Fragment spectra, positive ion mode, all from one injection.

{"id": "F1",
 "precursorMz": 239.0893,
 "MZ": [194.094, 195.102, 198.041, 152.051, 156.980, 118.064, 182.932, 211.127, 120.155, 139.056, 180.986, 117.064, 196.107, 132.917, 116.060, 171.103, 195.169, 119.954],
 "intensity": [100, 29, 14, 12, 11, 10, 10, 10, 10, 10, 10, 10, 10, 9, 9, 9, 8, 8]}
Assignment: Best ion formula, uncertain: C12H15O5+. A better scan would help confirm this. Confidence 0.72. RT = 205 s

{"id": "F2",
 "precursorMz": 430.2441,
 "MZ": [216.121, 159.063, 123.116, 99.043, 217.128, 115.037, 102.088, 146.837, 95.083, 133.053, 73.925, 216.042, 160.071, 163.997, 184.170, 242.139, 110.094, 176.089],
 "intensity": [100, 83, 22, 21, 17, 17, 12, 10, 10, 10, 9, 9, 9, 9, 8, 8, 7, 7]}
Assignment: [M+H]+ of C21H35NO8, probably COC(=O)CCC(=O)OCCN1C(C)(C)CC(OC(=O)CCC(=O)OC)CC1(C)C. Confidence 0.74. RT = 207 s.
Structure candidates for C21H35NO8 [M+H]+, most likely first: COC(=O)CCC(=O)OCCN1C(C)(C)CC(OC(=O)CCC(=O)OC)CC1(C)C: 0.74; not listed: 0.26

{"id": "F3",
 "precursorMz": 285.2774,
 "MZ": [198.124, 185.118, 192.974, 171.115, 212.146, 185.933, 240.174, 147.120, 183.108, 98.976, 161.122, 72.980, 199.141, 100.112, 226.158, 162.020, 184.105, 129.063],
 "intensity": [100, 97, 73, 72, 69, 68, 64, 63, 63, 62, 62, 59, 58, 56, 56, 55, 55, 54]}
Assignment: Best ion formula, uncertain: C18H37O2+. A better scan would help confirm this. Some main peaks are unassigned, so the spectrum may be mixed. RT = 211 s

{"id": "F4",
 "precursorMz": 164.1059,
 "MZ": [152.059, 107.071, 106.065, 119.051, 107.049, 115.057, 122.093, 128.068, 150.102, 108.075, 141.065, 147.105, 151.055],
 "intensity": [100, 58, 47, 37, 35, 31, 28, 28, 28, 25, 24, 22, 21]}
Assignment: Best ion formula, uncertain: C10H14NO+. A better scan would help confirm this. Some main peaks are unassigned, so the spectrum may be mixed. RT = 227 s

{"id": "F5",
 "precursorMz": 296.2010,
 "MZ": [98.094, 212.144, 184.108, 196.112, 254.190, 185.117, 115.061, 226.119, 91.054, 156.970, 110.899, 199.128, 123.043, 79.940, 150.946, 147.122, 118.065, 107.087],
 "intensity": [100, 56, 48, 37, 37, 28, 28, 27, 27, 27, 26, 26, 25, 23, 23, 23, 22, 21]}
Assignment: Best ion formula, uncertain: C20H26NO+. Some main peaks are unassigned, so the spectrum may be mixed. RT = 231 s

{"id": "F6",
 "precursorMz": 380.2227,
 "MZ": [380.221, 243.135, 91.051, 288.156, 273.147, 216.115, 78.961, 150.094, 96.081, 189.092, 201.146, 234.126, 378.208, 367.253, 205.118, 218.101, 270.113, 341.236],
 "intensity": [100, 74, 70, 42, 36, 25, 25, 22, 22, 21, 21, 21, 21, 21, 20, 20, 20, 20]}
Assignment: [M+H]+ of C24H29NO3; best candidate, uncertain: donepezil, COc1cc2c(cc1OC)C(=O)C(CC1CCN(Cc3ccccc3)CC1)C2. Likely class: Piperidines. Confidence 0.58. RT = 231 s.
Structure candidates for C24H29NO3 [M+H]+, most likely first: donepezil, COc1cc2c(cc1OC)C(=O)C(CC1CCN(Cc3ccccc3)CC1)C2: 0.58; not listed: 0.42

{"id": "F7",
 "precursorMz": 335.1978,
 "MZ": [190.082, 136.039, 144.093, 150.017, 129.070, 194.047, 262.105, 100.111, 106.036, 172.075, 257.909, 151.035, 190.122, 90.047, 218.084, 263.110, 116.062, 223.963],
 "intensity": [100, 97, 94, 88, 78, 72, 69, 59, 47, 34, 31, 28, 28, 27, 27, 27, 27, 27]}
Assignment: Best ion formula, uncertain: C18H27N2O4+. Confidence 0.82. RT = 249 s

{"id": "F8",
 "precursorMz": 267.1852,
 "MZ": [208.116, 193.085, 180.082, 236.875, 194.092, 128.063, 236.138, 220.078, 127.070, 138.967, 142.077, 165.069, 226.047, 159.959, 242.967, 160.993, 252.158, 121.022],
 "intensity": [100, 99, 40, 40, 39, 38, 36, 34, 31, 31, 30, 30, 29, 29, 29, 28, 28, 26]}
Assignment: Composition C18H23N2+; not identified further. Some main peaks are unassigned, so the spectrum may be mixed. RT = 250 s

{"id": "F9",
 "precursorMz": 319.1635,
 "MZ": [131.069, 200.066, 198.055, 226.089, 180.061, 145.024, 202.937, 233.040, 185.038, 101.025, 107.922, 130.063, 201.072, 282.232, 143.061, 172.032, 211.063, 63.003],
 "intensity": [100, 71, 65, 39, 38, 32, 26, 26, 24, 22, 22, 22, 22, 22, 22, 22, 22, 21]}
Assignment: Composition C15H22F3N2O2+; not identified further. RT = 252 s

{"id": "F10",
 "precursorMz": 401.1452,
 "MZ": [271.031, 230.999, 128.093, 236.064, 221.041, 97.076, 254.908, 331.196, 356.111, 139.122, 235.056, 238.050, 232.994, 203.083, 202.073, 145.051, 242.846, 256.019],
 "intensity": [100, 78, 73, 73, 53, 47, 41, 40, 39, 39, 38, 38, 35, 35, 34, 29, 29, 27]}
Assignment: [M+H]+ of C22H25ClN2OS; best candidate, uncertain: Zuclopenthixol, OCCN1CCN(CCC=C2c3ccccc3Sc3ccc(Cl)cc32)CC1. Likely class: Benzothiazepines. Confidence 0.61. RT = 255 s.
Structure candidates, most likely first: Zuclopenthixol, OCCN1CCN(CCC=C2c3ccccc3Sc3ccc(Cl)cc32)CC1 as [M+H]+: 0.61; OCC[N+]1(CCC=C2c3ccccc3Sc3ccc(Cl)cc32)CCNCC1 as [M]+: 0.03; not listed: 0.36

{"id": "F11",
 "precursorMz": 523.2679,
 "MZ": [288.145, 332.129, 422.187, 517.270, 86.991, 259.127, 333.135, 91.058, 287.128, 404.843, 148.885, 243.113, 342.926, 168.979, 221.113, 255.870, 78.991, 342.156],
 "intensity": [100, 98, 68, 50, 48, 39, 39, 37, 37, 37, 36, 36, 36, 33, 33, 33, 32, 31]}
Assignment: [M+H]+ of C27H34N6O5, probably COc1cc2nc(N3CCN(C(=O)OCc4ccccc4)C(C(=O)NC(C)(C)C)C3)nc(N)c2cc1OC. Confidence 0.83. RT = 257 s.
Structure candidates for C27H34N6O5 [M+H]+, most likely first: COc1cc2nc(N3CCN(C(=O)OCc4ccccc4)C(C(=O)NC(C)(C)C)C3)nc(N)c2cc1OC: 0.83; not listed: 0.17

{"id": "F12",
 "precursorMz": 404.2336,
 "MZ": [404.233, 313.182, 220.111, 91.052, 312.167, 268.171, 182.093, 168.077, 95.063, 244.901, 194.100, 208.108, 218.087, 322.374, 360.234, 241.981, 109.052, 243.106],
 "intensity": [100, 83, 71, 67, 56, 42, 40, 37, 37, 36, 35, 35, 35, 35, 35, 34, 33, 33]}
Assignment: [M+H]+ of C25H29N3O2; best candidate, uncertain: metergoline, CN1CC(CNC(=O)OCc2ccccc2)CC2c3cccc4c3c(cn4C)CC21. Likely class: Quinolines and derivatives. Confidence 0.61. RT = 259 s.
Structure candidates for C25H29N3O2 [M+H]+, most likely first: metergoline, CN1CC(CNC(=O)OCc2ccccc2)CC2c3cccc4c3c(cn4C)CC21: 0.61; CN1CC(C(Cc2ccccc2)OC(N)=O)CC2c3cccc4c3c(cn4C)CC21: 0.05; CN1CC(CC(N)C(=O)OCc2ccccc2)CC2c3cccc4[nH]cc(c34)CC21: 0.05; CC(NC(=O)OCc1ccccc1)C1CC2c3cccc4[nH]cc(c34)CC2N(C)C1: 0.05; not listed: 0.24

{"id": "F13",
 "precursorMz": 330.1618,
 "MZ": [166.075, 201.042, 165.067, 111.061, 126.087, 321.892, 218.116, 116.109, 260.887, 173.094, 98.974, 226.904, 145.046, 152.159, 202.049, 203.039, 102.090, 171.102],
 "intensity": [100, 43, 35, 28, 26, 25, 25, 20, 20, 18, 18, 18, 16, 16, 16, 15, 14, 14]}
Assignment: Composition C20H25ClNO+; not identified further. Some main peaks are unassigned, so the spectrum may be mixed. RT = 269 s

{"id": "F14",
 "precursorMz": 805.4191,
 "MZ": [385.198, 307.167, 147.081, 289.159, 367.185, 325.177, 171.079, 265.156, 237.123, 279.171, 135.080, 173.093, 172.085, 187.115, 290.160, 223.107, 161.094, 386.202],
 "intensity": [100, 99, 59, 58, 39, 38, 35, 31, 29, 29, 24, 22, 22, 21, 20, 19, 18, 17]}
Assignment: Best ion formula, uncertain: C46H61O12+. Confidence 0.60. RT = 272 s.
Structure candidates for C46H60O12 [M+H]+, most likely first: CC12C=CC(=O)C=C1CCC1C2C(O)CC2(C)C1CCC2(O)C(=O)COC(=O)CCC(=O)OCC(=O)C1(O)CCC2C3CCC4=CC(=O)CCC4(C)C3C(O)CC21C: 0.20; not listed: 0.80

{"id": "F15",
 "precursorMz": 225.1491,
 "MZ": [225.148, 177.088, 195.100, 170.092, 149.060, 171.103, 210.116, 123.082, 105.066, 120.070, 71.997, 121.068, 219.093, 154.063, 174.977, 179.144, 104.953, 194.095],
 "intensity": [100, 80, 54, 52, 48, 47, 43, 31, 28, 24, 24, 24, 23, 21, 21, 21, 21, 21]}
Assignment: Best ion formula, uncertain: C13H21O3+. A better scan would help confirm this. RT = 283 s

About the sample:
MS platform: maXis
Preparation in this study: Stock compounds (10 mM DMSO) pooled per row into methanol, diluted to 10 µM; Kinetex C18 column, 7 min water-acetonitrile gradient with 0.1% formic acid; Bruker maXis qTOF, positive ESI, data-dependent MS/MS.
Sample metadata: extract: methanol; dose: 10 µM; run type: standard
Project: NIH Pharmacologically Active Library
